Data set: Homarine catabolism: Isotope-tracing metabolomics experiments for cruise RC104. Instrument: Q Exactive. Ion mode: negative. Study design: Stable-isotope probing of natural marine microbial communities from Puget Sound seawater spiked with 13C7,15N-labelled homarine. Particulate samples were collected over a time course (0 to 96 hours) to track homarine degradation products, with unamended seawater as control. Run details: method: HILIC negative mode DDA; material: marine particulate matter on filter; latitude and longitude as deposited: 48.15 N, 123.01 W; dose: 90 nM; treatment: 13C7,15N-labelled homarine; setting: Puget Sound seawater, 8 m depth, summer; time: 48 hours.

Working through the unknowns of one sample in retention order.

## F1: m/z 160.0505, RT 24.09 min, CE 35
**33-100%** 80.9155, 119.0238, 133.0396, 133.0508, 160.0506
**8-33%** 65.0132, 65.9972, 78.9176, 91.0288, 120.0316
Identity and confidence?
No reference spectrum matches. No confident formula. Mass differences fit HCN to 133.0396. By mass alone: 91.0288 C5H3N2-.

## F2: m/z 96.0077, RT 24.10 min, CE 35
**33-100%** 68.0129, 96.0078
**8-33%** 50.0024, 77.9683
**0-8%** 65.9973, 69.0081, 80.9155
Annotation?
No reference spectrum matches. No confident formula. Mass differences fit CO to 68.0129, CH2O2 to 50.0024.

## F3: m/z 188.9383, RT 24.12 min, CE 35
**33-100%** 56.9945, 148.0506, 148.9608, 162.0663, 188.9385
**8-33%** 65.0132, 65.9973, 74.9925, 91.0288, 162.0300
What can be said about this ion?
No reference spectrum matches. No confident formula. The spectrum may be mixed.

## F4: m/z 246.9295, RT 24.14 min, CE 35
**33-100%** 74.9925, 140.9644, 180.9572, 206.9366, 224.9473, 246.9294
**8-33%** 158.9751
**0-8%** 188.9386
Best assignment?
Likely inorganic or metal-containing ion.

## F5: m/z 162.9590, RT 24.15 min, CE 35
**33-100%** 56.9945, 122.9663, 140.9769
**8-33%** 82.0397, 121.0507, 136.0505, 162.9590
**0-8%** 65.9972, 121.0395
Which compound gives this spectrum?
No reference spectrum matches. No confident formula.

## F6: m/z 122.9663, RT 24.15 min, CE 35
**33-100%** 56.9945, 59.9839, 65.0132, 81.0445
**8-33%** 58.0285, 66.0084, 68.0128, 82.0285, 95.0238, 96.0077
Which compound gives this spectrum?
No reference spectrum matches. No confident formula. The spectrum may be mixed.

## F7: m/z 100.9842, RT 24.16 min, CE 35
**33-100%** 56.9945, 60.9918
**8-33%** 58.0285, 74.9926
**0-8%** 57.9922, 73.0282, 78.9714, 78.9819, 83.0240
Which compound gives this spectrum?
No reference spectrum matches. No confident formula. Mass differences fit CO2 to 56.9945.

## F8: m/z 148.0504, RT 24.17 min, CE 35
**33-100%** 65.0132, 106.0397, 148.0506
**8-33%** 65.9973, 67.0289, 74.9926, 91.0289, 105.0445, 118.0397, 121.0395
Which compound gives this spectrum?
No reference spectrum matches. No confident formula. Mass differences fit HCN to 121.0395, CH2O to 118.0397, C2H2O to 106.0397, HNCO to 105.0445. By mass alone: 118.0397 C6H4N3-, 106.0397 C5H4N3-, 105.0445 C6H5N2-, 91.0289 C5H3N2-.
